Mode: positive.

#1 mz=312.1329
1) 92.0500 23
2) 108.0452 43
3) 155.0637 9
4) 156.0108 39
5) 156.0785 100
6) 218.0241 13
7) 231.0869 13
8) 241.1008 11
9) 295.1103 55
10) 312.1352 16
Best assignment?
C17H18N3O3+; most likely C17H17N3O3 as [M+H]+. No structure assigned. This scan alone may not settle the call. It comes off at 3.3 min.

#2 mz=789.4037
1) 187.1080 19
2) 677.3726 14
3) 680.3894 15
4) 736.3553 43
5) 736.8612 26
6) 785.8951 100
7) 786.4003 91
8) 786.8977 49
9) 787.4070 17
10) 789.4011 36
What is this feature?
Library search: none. No formula scored well. It comes off at 3.8 min.

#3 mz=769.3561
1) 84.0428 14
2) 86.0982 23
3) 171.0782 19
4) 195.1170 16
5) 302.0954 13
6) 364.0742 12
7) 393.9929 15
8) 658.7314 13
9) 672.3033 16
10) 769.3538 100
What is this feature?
C39H50N6NaO9+; most likely C39H50N6O9 as [M+Na]+. No structure assigned. This ion alone may not settle the call. It comes off at 3.5 min.

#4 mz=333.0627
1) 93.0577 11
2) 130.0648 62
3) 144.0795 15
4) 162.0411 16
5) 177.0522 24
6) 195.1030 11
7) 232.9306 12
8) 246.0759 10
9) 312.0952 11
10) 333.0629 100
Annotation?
Likely Sulfadimethoxine, COc1cc(NS(=O)(=O)c2ccc(N)cc2)nc(OC)n1 or a close isomer (C12H14N4O4S, [M+Na]+). This ion alone may not settle the call. It comes off at 3.4 min.

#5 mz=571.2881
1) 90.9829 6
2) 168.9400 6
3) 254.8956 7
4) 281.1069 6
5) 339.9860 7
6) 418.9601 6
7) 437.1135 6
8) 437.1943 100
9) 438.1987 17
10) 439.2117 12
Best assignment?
Tentative composition C32H43O9+. This scan alone may not settle the call. It comes off at 5.5 min.

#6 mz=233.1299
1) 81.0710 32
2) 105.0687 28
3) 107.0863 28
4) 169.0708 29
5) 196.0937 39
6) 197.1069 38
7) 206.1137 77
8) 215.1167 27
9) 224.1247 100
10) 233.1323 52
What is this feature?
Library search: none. No formula scored well. Small ions: 107.0863 C8H11+. It comes off at 4.9 min.

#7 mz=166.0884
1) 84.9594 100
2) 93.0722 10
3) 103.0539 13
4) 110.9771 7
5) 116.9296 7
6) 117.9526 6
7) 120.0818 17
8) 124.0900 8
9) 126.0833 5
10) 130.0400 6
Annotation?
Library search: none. No formula scored well. Losses from the precursor: CH2O2 to 120.0818. It comes off at 5.1 min.

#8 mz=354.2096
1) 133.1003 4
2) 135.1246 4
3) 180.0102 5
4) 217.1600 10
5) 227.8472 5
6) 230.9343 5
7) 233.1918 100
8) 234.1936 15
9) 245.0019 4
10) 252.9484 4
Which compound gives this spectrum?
Tentative composition C19H32NO3S+. This scan alone may not settle the call. It comes off at 4.1 min.

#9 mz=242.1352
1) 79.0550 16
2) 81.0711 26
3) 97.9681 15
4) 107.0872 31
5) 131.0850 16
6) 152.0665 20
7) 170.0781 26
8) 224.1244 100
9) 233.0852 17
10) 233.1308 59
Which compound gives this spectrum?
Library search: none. No formula scored well. Losses from the precursor: H2O to 224.1244. It comes off at 4.8 min.

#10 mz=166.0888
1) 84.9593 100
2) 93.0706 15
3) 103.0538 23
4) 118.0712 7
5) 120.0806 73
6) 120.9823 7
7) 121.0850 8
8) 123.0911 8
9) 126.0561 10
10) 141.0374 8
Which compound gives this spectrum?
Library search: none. No formula scored well. Small ions: 93.0706 C7H9+. It comes off at 4.2 min.

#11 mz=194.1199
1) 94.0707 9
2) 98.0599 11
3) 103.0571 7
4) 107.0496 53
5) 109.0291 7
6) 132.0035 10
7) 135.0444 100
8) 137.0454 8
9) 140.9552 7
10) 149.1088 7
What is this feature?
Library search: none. No formula scored well. Small ions: 109.0291 C6H5O2+, 107.0496 C7H7O+. It comes off at 4.9 min.

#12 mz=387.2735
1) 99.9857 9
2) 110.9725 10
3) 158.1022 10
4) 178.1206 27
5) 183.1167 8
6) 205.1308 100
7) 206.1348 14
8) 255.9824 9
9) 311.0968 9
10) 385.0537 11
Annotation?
Ion formula C20H36N4NaO2+; adduct and structure open. This scan alone may not settle the call. It comes off at 3.4 min.

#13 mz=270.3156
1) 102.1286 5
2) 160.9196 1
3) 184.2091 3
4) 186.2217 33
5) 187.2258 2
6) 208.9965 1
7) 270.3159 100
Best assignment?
Ion formula C18H40N+; adduct and structure open. This scan alone may not settle the call. It comes off at 5.4 min.

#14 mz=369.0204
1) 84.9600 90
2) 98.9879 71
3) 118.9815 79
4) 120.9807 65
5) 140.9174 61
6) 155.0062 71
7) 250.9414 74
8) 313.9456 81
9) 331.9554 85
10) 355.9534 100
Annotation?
Likely inorganic or metal-containing ion. It comes off at 4.1 min.

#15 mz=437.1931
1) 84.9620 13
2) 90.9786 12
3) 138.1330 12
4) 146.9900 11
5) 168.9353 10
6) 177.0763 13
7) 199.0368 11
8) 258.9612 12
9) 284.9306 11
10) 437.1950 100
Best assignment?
Fragment formulas: 177.0763 C7H13O5+, 90.9786 C3NaO2+. Tentative composition C24H30NaO6+. It comes off at 5.4 min.

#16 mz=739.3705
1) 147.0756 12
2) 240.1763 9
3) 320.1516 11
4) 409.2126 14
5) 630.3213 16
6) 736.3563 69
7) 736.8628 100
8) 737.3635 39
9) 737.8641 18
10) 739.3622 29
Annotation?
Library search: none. No formula scored well. Small ions: 147.0756 C5H11N2O3+. It comes off at 3.6 min.

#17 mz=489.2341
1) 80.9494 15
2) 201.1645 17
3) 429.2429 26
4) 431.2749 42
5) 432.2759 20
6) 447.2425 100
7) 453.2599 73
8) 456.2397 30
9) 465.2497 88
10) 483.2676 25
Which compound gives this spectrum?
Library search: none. No formula scored well. It comes off at 4.9 min.

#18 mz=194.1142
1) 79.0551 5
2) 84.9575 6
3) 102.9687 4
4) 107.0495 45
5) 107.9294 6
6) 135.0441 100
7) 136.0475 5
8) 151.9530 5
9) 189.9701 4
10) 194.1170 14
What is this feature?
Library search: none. No formula scored well. It comes off at 4.5 min.

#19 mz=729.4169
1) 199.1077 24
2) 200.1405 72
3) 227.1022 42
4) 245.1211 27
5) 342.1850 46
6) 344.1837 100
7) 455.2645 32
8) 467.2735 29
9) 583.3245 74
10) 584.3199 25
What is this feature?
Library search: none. No formula scored well. It comes off at 3.7 min.

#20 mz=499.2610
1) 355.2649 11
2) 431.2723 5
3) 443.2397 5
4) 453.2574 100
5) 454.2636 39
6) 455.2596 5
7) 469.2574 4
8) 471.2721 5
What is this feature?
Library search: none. Candidate ion formulas, none certain: C28H39N2O4S+ (75% of fragment height). It comes off at 4.9 min.

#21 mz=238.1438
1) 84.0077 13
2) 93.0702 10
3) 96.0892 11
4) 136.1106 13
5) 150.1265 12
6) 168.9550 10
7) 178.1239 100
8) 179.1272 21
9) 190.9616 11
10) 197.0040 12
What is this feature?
Ion formula C13H20NO3+; adduct and structure open. This scan alone may not settle the call. It comes off at 4.4 min.

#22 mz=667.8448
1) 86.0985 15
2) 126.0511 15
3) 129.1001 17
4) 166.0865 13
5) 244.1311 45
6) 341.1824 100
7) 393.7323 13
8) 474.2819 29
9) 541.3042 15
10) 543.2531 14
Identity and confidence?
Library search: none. No formula scored well. It comes off at 3.3 min.

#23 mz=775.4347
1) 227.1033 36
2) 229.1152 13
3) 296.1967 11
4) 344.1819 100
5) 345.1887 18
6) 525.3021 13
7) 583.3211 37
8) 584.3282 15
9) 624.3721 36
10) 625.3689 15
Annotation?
Tentative composition C40H60N6NaO8+. This ion alone may not settle the call. It comes off at 3.3 min.

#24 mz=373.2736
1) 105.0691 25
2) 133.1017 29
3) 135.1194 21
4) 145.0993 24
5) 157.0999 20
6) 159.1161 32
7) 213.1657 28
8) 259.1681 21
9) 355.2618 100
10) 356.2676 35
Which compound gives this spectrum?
Peaks explained: 355.2618 C24H35O2+, 159.1161 C12H15+, 133.1017 C10H13+, 105.0691 C8H9+. Ion formula C24H37O3+; adduct and structure open. It comes off at 5.7 min.

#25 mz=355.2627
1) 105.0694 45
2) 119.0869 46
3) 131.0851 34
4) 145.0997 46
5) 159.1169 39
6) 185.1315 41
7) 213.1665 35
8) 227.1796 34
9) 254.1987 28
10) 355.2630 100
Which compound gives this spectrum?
Ion formula C24H35O2+; adduct and structure open. It comes off at 4.8 min.

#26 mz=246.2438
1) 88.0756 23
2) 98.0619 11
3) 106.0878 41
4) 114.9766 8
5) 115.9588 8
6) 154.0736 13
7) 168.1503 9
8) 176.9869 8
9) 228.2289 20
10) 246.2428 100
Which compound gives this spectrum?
Ion formula C14H32NO2+; adduct and structure open. This scan alone may not settle the call. It comes off at 3.6 min.

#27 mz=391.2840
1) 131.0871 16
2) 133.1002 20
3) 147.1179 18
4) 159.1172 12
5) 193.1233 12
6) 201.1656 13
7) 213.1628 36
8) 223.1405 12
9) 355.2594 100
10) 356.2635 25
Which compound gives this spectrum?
Main product ions: 213.1628 C16H21+, 193.1233 C12H17O2+, 159.1172 C12H15+, 133.1002 C10H13+. Ion formula C24H39O4+; adduct and structure open. It comes off at 4.8 min.

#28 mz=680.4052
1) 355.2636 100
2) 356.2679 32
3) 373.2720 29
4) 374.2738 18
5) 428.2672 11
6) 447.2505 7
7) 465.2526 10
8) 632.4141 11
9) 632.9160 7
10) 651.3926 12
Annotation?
Tentative composition C36H58NO11+. This scan alone may not settle the call. It comes off at 4.9 min.

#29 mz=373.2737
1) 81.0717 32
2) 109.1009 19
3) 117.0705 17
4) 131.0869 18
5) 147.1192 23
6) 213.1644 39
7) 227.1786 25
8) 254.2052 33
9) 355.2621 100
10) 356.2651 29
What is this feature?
Assigned ions: 355.2621 C24H35O2+, 213.1644 C16H21+. Ion formula C24H37O3+; adduct and structure open. It comes off at 4.8 min.

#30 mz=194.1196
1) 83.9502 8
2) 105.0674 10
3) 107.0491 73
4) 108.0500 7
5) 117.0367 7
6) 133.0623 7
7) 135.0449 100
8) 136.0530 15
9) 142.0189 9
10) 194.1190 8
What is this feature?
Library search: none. No formula scored well. Losses from the precursor: C3H9N to 135.0449. It comes off at 4.3 min.

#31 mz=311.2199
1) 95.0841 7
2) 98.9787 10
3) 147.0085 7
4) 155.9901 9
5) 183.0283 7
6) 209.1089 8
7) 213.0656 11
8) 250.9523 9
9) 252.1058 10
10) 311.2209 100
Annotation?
Tentative composition C16H32NaO4+. This ion alone may not settle the call. It comes off at 5.2 min.

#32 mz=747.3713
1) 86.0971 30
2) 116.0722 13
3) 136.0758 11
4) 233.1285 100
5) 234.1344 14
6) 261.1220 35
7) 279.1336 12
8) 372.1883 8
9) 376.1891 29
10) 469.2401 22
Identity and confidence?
Peaks explained: 372.1883 C15H26N5O6+, 233.1285 C13H17N2O2+, 136.0758 C8H10NO+, 86.0971 C5H12N+. C39H51N6O9+; most likely C39H50N6O9 as [M+H]+. No structure assigned. It comes off at 3.5 min.

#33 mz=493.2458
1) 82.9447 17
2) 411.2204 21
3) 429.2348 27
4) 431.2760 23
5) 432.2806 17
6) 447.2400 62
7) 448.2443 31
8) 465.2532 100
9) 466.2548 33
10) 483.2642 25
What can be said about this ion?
Tentative composition C27H33N4O5+. This scan alone may not settle the call. It comes off at 4.9 min.

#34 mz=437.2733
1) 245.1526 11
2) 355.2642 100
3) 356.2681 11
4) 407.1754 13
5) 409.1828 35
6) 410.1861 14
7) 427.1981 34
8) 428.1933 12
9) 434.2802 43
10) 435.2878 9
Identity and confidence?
Tentative composition C25H41O4S+. This scan alone may not settle the call. Much of the strong signal is not assigned to this ion. It comes off at 4.9 min.

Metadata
Species: Prevotella nigrescens
Mass spectrometer: maXis
Sample: extract: methanol; method: polar C18 reverse phase, positive ESI, maXis Q-ToF; material: bacterial culture; medium: reinforced clostridial medium with bile salts; time: 72 h anaerobic incubation; strain: Prevotella nigrescens F0103
Data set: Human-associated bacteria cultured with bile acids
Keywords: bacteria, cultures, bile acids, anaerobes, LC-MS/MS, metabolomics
